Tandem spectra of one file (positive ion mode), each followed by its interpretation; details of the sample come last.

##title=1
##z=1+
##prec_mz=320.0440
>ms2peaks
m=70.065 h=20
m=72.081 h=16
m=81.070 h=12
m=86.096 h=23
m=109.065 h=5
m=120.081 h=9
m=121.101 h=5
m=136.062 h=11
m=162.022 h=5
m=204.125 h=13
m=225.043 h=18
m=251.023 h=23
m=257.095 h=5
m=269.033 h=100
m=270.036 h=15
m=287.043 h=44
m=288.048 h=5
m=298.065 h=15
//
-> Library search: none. Formula candidates: C11H14NO8S+ 0.36. Low-mass fragments fit 120.081 C8H10N+, 86.096 C5H12N+, 81.070 C6H9+, 72.081 C4H10N+, 70.065 C4H8N+. Possible markers: 86.096 (leucine or isoleucine immonium), 70.065 (proline immonium). RT = 145 s

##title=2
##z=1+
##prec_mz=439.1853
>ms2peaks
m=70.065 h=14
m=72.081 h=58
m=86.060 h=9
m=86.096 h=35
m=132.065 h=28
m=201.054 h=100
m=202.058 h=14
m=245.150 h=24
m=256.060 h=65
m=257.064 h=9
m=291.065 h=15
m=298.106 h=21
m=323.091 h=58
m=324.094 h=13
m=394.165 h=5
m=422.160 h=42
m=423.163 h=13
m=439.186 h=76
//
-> Ion C24H27N2O6+, likely [M+H]+ of C24H26N2O6; structure open. RT = 145 s.
Peak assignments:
  439.186 C24H27N2O6+ (precursor)
  422.160 C24H24NO6+ loss of NH3
  394.165 C23H24NO5+ loss of CH3NO
  323.091 C19H15O5+
  298.106 C17H16NO4+
  291.065 C18H11O4+
  256.060 C14H10NO4+
  201.054 C12H9O3+
  132.065 C5H10NO3+
  86.096 C5H12N+
  86.060 C4H8NO+
  72.081 C4H10N+
  70.065 C4H8N+

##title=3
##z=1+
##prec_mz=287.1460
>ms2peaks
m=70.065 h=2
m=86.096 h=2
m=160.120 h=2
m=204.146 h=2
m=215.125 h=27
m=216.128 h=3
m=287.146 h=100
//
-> Ion C12H24NaO6+, likely [M+Na]+ of C12H24O6; structure open. Likely class: Carboxylic acids and derivatives. RT = 145 s.
Candidates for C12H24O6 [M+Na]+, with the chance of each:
  3-[2-[2-(2-propoxyethoxy)ethoxy]ethoxy]propanoic acid, CCCOCCOCCOCCOCCC(=O)O, p=0.41
  CC(O)COC(C)COC(C)COC(C)C(=O)O (in silico), p=0.04
  not listed, p=0.55
Peak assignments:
  287.146 C12H24NaO6+ (precursor)
  215.125 C9H20NaO4+ loss of C3H4O2

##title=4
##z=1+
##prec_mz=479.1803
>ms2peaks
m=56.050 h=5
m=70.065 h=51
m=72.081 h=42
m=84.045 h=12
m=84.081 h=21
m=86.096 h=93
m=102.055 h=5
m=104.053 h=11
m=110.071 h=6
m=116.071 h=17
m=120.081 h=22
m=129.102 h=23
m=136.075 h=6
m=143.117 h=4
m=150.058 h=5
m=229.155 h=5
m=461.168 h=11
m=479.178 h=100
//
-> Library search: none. Formula candidates: C26H27N2O7+ 0.42; C18H31N4O9S+ 0.15. Mass differences fit H2O to 461.168. Low-mass fragments fit 120.081 C8H10N+, 116.071 C5H10NO2+, 102.055 C4H8NO2+, 86.096 C5H12N+, 84.081 C5H10N+, 84.045 C4H6NO+, 72.081 C4H10N+, 70.065 C4H8N+, 56.050 C3H6N+. Possible markers: 120.081 (phenylalanine immonium), 86.096 (leucine or isoleucine immonium), 84.081 (lysine or pipecolate immonium). RT = 146 s

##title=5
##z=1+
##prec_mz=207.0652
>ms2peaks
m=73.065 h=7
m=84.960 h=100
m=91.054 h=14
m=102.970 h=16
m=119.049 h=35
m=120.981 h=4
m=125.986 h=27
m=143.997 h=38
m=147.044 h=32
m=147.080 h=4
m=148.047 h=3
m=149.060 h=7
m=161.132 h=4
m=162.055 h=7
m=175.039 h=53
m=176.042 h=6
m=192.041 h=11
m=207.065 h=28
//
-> Tentatively Sinapic acid, COc1cc(C=CC(=O)O)cc(OC)c1O (C11H12O5, [M+H-H2O]+). Some main peaks are unassigned, so the spectrum may be mixed. RT = 146 s

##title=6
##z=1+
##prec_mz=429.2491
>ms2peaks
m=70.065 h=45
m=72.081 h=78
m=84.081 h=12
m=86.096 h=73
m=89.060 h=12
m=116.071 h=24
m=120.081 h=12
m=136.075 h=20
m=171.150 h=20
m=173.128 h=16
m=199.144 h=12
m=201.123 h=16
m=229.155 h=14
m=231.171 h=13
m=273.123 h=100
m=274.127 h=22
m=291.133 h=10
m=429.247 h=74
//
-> Tentative composition C23H33N4O4+. Another ion of the same compound would help confirm this. RT = 146 s.
Peak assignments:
  429.247 C23H33N4O4+ (precursor)
  291.133 C15H19N2O4+
  273.123 C15H17N2O3+
  231.171 C11H23N2O3+
  229.155 C11H21N2O3+
  201.123 C9H17N2O3+
  199.144 C10H19N2O2+
  173.128 C8H17N2O2+
  171.150 C9H19N2O+
  136.075 C8H10NO+
  120.081 C8H10N+
  116.071 C5H10NO2+
  86.096 C5H12N+
  84.081 C5H10N+
  72.081 C4H10N+
  70.065 C4H8N+

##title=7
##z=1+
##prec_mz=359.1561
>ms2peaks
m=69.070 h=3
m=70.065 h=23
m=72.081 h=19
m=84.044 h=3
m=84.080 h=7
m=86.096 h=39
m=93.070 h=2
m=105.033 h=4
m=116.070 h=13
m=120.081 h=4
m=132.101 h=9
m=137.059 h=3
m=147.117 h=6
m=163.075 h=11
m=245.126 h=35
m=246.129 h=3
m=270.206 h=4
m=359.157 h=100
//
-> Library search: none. No confident formula. Low-mass fragments fit 147.117 C11H15+, 120.081 C8H10N+, 116.070 C5H10NO2+, 93.070 C7H9+, 86.096 C5H12N+, 84.080 C5H10N+, 84.044 C4H6NO+, 72.081 C4H10N+, 70.065 C4H8N+, 69.070 C5H9+. Possible markers: 86.096 (leucine or isoleucine immonium), 84.080 (lysine or pipecolate immonium), 70.065 (proline immonium). RT = 147 s

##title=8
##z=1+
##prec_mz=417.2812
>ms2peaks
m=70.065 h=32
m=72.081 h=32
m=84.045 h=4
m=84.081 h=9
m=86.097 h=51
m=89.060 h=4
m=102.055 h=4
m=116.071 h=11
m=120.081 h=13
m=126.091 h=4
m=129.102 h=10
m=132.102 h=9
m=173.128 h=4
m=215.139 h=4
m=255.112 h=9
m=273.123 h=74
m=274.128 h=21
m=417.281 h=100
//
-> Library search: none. No confident formula. Low-mass fragments fit 120.081 C8H10N+, 116.071 C5H10NO2+, 102.055 C4H8NO2+, 86.097 C5H12N+, 84.081 C5H10N+, 84.045 C4H6NO+, 72.081 C4H10N+, 70.065 C4H8N+. Possible markers: 120.081 (phenylalanine immonium), 86.097 (leucine or isoleucine immonium), 70.065 (proline immonium). RT = 147 s

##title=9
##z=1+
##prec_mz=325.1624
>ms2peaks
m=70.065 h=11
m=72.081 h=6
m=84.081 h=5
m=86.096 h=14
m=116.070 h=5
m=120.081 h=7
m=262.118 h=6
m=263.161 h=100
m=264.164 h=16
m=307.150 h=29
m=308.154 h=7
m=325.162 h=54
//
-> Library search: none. Formula candidates: C12H25N2O8+ 0.08. Low-mass fragments fit 120.081 C8H10N+, 86.096 C5H12N+, 84.081 C5H10N+, 72.081 C4H10N+, 70.065 C4H8N+. RT = 147 s

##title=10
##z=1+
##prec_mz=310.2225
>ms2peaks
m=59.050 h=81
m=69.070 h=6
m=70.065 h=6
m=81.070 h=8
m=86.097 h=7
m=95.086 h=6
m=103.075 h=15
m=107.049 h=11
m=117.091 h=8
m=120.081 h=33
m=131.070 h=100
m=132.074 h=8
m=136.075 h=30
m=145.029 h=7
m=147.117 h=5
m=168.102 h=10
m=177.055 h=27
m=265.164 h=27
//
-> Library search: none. Formula candidates: C14H32NO6+ 0.42. Mass differences fit C2H7N to 265.164. Low-mass fragments fit 120.081 C8H10N+, 95.086 C7H11+, 86.097 C5H12N+, 81.070 C6H9+, 70.065 C4H8N+, 69.070 C5H9+, 59.050 C3H7O+. Possible markers: 120.081 (phenylalanine immonium). RT = 148 s

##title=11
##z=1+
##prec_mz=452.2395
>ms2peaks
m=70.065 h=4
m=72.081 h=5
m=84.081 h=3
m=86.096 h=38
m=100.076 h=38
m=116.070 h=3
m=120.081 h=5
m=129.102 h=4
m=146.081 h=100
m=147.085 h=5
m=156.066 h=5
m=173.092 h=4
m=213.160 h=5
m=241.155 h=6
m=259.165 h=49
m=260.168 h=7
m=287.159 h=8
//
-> Ion C22H34N3O7+, likely [M+H]+ of C22H33N3O7; structure open. RT = 148 s.
Peak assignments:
  287.159 C13H23N2O5+
  259.165 C12H23N2O4+
  241.155 C12H21N2O3+
  213.160 C11H21N2O2+
  156.066 C7H10NO3+
  146.081 C6H12NO3+
  120.081 C8H10N+
  100.076 C5H10NO+
  86.096 C5H12N+
  72.081 C4H10N+
  70.065 C4H8N+

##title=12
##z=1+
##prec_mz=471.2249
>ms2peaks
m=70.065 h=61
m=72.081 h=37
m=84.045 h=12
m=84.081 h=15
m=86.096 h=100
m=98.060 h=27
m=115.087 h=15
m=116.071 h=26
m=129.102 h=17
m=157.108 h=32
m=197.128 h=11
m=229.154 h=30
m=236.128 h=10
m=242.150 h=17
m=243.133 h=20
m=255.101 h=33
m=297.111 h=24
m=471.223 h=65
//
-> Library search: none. No confident formula. Low-mass fragments fit 116.071 C5H10NO2+, 115.087 C5H11N2O+, 86.096 C5H12N+, 84.081 C5H10N+, 84.045 C4H6NO+, 72.081 C4H10N+, 70.065 C4H8N+. Possible markers: 86.096 (leucine or isoleucine immonium), 70.065 (proline immonium). RT = 148 s

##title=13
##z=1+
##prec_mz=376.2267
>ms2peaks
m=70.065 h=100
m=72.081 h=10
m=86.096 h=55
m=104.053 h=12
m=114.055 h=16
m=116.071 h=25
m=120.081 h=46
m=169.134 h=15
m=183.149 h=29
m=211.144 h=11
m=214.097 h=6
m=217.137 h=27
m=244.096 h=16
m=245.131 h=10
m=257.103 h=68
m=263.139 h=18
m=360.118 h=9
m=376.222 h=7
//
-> Ion C20H30N3O4+, likely [M+H]+ of C20H29N3O4; structure open. RT = 149 s.
Peak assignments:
  376.222 C20H30N3O4+ (precursor)
  263.139 C14H19N2O3+
  245.131 C19H17+
  244.096 C14H14NO3+
  214.097 C12H12N3O+
  211.144 C11H19N2O2+
  183.149 C10H19N2O+
  169.134 C9H17N2O+
  120.081 C8H10N+
  116.071 C5H10NO2+
  114.055 C5H8NO2+
  86.096 C5H12N+
  72.081 C4H10N+
  70.065 C4H8N+

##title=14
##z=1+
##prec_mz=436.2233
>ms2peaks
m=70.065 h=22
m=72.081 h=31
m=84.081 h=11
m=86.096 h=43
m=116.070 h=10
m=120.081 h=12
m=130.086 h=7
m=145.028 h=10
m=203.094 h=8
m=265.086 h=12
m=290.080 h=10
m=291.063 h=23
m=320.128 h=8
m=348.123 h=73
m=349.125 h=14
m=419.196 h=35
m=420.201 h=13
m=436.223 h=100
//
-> Ion C25H30N3O4+, likely [M+H]+ of C25H29N3O4; structure open. RT = 149 s.
Candidates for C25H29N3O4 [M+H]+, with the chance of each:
  Cadabicine, O=C1C=Cc2ccc(O)c(c2)Oc2ccc(cc2)C=CC(=O)NCCCNCCCCN1, p=0.22
  O=C1C=Cc2ccc(cc2)Oc2cc(ccc2O)C=CC(=O)NCCCNCCCCN1 (in silico), p=0.06
  not listed, p=0.72
Peak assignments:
  436.223 C25H30N3O4+ (precursor)
  419.196 C25H27N2O4+ loss of NH3
  348.123 C21H18NO4+ loss of C4H12N2
  320.128 C20H18NO3+
  290.080 C18H12NO3+
  265.086 C17H13O3+
  145.028 C9H5O2+
  130.086 C6H12NO2+
  120.081 C8H10N+
  116.070 C5H10NO2+
  86.096 C5H12N+
  84.081 C5H10N+
  72.081 C4H10N+
  70.065 C4H8N+

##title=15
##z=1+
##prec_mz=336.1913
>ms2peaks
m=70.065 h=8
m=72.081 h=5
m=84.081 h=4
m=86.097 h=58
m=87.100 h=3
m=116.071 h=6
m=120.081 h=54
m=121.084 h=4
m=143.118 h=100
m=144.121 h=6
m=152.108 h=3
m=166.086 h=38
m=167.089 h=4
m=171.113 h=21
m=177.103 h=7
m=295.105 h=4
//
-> [M+H]+ of C17H25N3O4; a weak lead is Gly-Leu-Phe, CC(C)CC(NC(=O)CN)C(=O)NC(Cc1ccccc1)C(=O)O or something close to it. RT = 150 s.
Candidates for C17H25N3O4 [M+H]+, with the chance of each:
  Gly-Leu-Phe, CC(C)CC(NC(=O)CN)C(=O)NC(Cc1ccccc1)C(=O)O, p=0.29
  Gly-Phe-Leu, CC(C)CC(NC(=O)C(Cc1ccccc1)NC(=O)CN)C(=O)O, p=0.05
  Gly-Phe-Ile, CCC(C)C(NC(=O)C(Cc1ccccc1)NC(=O)CN)C(=O)O, p=0.05
  Gly-Ile-Phe, CCC(C)C(NC(=O)CN)C(=O)NC(Cc1ccccc1)C(=O)O, p=0.05
  not listed, p=0.56
Peak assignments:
  177.103 C10H13N2O+
  171.113 C8H15N2O2+
  166.086 C9H12NO2+
  143.118 C7H15N2O+
  120.081 C8H10N+
  116.071 C5H10NO2+
  86.097 C5H12N+
  72.081 C4H10N+
  70.065 C4H8N+

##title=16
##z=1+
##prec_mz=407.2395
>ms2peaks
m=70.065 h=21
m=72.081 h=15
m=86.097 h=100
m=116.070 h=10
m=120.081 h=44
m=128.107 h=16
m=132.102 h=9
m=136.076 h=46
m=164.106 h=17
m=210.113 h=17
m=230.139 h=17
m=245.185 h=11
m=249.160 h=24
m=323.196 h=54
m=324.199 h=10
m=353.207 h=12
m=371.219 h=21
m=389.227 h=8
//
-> Tentative composition C18H35N2O8+. RT = 150 s.
Peak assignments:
  389.227 C18H33N2O7+ loss of H2O
  371.219 C18H31N2O6+ loss of 2 H2O
  353.207 C18H29N2O5+ loss of 3 H2O
  323.196 C17H27N2O4+ loss of CH8O4
  245.185 C12H25N2O3+
  230.139 C11H20NO4+
  210.113 C11H16NO3+
  164.106 C10H14NO+
  136.076 C8H10NO+
  132.102 C6H14NO2+
  128.107 C7H14NO+
  120.081 C8H10N+
  116.070 C5H10NO2+
  86.097 C5H12N+
  72.081 C4H10N+
  70.065 C4H8N+

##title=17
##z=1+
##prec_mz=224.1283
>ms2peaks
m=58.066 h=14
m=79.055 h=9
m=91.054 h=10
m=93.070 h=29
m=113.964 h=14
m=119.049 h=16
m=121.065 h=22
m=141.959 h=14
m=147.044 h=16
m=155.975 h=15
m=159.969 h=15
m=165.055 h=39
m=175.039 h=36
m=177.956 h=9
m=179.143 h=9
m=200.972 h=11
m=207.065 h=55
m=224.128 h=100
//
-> Tentative composition C12H18NO3+. RT = 150 s

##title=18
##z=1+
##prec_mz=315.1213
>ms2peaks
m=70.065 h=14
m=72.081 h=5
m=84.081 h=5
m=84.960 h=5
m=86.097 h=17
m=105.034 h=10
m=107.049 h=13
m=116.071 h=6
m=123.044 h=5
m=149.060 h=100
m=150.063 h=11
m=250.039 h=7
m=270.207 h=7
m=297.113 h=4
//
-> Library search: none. No confident formula. Low-mass fragments fit 116.071 C5H10NO2+, 86.097 C5H12N+, 72.081 C4H10N+, 70.065 C4H8N+. Possible markers: 86.097 (leucine or isoleucine immonium). RT = 150 s

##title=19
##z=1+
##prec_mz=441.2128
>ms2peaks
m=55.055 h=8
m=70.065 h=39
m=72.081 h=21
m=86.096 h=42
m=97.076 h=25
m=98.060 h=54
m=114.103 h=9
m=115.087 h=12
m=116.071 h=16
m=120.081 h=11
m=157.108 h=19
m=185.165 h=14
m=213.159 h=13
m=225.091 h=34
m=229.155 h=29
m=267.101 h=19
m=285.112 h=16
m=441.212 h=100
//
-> Ion C23H29N4O5+, likely [M+H]+ of C23H28N4O5; structure open. RT = 151 s.
Candidates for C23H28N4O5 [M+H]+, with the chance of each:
  N=C(N)NCCCCNC(=O)C1c2cc(CCC(=O)O)ccc2OC1c1ccc(O)cc1 (in silico), p=0.13
  N=C(N)NCCCCNC(=O)C1C(c2ccc(O)cc2)C(C(=O)O)C1c1ccc(O)cc1 (in silico), p=0.03
  not listed, p=0.84
Peak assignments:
  441.212 C23H29N4O5+ (precursor)
  285.112 C17H17O4+
  267.101 C17H15O3+
  229.155 C11H21N2O3+
  225.091 C15H13O2+
  213.159 C11H21N2O2+
  185.165 C10H21N2O+
  157.108 C6H13N4O+
  120.081 C8H10N+
  116.071 C5H10NO2+
  115.087 C5H11N2O+
  114.103 C5H12N3+
  98.060 C5H8NO+
  97.076 C5H9N2+
  86.096 C5H12N+
  72.081 C4H10N+
  70.065 C4H8N+
  55.055 C4H7+

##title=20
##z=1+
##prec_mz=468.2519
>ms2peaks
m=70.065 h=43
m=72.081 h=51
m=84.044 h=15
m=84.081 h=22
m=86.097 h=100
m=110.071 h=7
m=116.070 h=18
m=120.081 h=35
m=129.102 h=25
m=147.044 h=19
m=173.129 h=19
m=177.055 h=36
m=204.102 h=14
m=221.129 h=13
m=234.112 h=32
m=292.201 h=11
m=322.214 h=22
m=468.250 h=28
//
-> [M+H]+ of C26H33N3O5; a weak lead is COc1cc(C=CC(=O)N(CCCCN)CCCNC(=O)C=Cc2ccc(O)cc2)ccc1O or something close to it. Likely class: Cinnamic acids and derivatives. RT = 151 s.
Candidates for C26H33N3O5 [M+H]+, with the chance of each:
  COc1cc(C=CC(=O)N(CCCCN)CCCNC(=O)C=Cc2ccc(O)cc2)ccc1O, p=0.08
  COc1cc(C=CC(=O)NCCCCNCCCNC(=O)C=Cc2ccc(O)cc2)ccc1O, p=0.07
  COc1cc(C=CC(=O)NCCCN(CCCCN)C(=O)C=Cc2ccc(O)cc2)ccc1O, p=0.06
  COc1cc(C=CC(=O)NCCCNCCCCNC(=O)C=Cc2ccc(O)cc2)ccc1O, p=0.06
  not listed, p=0.73
Peak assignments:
  468.250 C26H34N3O5+ (precursor)
  292.201 C16H26N3O2+
  234.112 C13H16NO3+
  221.129 C12H17N2O2+
  204.102 C12H14NO2+
  177.055 C10H9O3+
  173.129 C8H17N2O2+
  147.044 C9H7O2+
  129.102 C6H13N2O+
  120.081 C8H10N+
  116.070 C5H10NO2+
  110.071 C5H8N3+
  86.097 C5H12N+
  84.081 C5H10N+
  84.044 C4H6NO+
  72.081 C4H10N+
  70.065 C4H8N+

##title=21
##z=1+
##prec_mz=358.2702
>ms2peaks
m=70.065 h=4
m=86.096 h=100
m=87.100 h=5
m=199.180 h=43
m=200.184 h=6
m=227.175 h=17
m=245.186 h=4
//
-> Ion C18H36N3O4+, likely [M+H]+ of C18H35N3O4; structure open. RT = 152 s.
Candidates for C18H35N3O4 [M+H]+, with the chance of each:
  Leu-leu-leu, CC(C)CC(N)C(=O)NC(CC(C)C)C(=O)NC(CC(C)C)C(=O)O, p=0.15
  Ile-Ile-Ile, CCC(C)C(N)C(=O)NC(C(=O)NC(C(=O)O)C(C)CC)C(C)CC, p=0.04
  not listed, p=0.81
Peak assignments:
  227.175 C12H23N2O2+
  199.180 C11H23N2O+
  86.096 C5H12N+
  70.065 C4H8N+

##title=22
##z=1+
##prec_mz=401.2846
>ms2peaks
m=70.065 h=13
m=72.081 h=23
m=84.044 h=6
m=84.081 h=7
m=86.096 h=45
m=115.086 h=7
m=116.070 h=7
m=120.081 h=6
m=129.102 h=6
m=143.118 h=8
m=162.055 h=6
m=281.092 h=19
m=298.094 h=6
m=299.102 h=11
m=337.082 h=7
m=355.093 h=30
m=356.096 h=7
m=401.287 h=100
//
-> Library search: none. No confident formula. Low-mass fragments fit 120.081 C8H10N+, 116.070 C5H10NO2+, 115.086 C5H11N2O+, 86.096 C5H12N+, 84.081 C5H10N+, 84.044 C4H6NO+, 72.081 C4H10N+, 70.065 C4H8N+. Possible markers: 86.096 (leucine or isoleucine immonium), 84.081 (lysine or pipecolate immonium), 70.065 (proline immonium). RT = 152 s

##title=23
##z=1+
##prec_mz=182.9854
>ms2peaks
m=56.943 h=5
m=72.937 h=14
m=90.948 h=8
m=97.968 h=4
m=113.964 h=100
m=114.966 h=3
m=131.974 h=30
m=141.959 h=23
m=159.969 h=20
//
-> Likely inorganic or metal-containing ion. RT = 152 s

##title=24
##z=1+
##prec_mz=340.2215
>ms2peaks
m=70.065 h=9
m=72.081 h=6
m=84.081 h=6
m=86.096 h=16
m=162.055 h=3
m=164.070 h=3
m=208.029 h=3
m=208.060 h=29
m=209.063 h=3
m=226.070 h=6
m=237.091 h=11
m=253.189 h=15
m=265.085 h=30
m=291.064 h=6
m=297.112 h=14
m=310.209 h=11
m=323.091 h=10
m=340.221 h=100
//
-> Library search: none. No confident formula. Low-mass fragments fit 86.096 C5H12N+, 84.081 C5H10N+, 72.081 C4H10N+, 70.065 C4H8N+. Possible markers: 86.096 (leucine or isoleucine immonium), 84.081 (lysine or pipecolate immonium), 70.065 (proline immonium). RT = 152 s

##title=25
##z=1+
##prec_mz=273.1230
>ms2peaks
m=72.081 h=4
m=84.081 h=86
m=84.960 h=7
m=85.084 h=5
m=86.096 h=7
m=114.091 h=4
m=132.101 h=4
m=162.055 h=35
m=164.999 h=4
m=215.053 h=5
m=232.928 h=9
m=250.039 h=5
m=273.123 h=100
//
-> Tentative composition C15H17N2O3+. RT = 153 s.
Peak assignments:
  273.123 C15H17N2O3+ (precursor)
  162.055 C9H8NO2+
  114.091 C6H12NO+
  86.096 C5H12N+
  84.081 C5H10N+
  72.081 C4H10N+

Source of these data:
Source: Mus musculus
Mass spectrometer: Q Exactive
Preparation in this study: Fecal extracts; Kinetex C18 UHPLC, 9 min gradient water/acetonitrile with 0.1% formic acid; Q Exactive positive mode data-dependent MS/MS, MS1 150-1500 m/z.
Method: C18 UHPLC, Q Exactive, positive mode
Strain: C57BL/6N
Material: feces
Study: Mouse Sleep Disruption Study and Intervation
